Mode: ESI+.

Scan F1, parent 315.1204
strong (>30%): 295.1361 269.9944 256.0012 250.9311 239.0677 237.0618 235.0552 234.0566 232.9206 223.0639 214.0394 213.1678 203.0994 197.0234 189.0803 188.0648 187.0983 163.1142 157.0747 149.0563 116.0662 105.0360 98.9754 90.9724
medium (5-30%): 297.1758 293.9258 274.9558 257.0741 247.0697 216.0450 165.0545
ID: Ion formula probably C18H19O5+. This scan alone may not settle the call. Much of the strong signal is not assigned to this ion. Eluted at 92 s.

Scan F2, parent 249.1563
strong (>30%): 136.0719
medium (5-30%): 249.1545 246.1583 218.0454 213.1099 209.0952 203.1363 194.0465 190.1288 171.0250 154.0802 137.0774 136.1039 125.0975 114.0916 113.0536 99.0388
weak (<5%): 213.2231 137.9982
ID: Ion formula probably C12H22N2NaO2+. This ion alone may not settle the call. Estimated probability 0.72. Eluted at 87 s.

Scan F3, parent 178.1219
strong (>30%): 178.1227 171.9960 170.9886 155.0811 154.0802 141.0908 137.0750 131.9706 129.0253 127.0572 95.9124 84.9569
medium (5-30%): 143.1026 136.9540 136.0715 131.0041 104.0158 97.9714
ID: Ion formula probably C11H16NO+. This scan alone may not settle the call. Much of the strong signal is not assigned to this ion. Eluted at 90 s.

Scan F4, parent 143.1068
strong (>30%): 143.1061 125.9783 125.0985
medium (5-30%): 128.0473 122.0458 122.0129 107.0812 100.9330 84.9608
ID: Ion formula probably C8H15O2+. Eluted at 87 s.

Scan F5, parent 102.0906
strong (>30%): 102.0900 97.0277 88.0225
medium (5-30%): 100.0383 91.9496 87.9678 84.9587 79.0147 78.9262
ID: Ion formula probably C5H12NO+. This scan alone may not settle the call. Much of the strong signal is not assigned to this ion. Eluted at 88 s.

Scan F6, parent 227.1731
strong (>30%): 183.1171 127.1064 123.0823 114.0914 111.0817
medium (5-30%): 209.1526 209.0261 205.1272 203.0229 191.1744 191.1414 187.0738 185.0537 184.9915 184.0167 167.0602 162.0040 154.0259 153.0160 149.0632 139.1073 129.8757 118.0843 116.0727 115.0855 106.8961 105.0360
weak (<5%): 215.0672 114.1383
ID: The ion at 114.0914 would be the monomer if this is a proton-bound dimer. Fragments with one fitting formula: 115.0855 C5H11N2O+. Formula: undetermined. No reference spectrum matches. Eluted at 91 s.

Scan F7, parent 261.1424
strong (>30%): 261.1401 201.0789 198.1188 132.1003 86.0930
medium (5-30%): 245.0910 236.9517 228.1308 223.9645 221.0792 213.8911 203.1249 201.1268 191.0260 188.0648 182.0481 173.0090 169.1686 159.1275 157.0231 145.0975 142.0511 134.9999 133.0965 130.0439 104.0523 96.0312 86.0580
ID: Losses from the precursor: C5H7NO3 to 132.1003. Fragments with one fitting formula: 133.0965 C5H13N2O2+. Formula: undetermined. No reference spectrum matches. Eluted at 90 s.

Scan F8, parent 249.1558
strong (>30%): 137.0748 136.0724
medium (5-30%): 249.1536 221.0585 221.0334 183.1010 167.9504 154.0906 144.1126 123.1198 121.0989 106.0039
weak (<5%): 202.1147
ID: Ion formula probably C12H22N2NaO2+. This ion alone may not settle the call. Estimated probability 0.72. Eluted at 91 s.

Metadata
Organism or sample type: Homo sapiens
Mass spectrometer: maXis
Clinical group: healthy
Extract: ethanol-water (1:1)
Material: skin swab, ring finger
Method: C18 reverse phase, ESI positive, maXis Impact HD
Dataset: Forensic study, swabs of hands and objects, 80 volunteers.
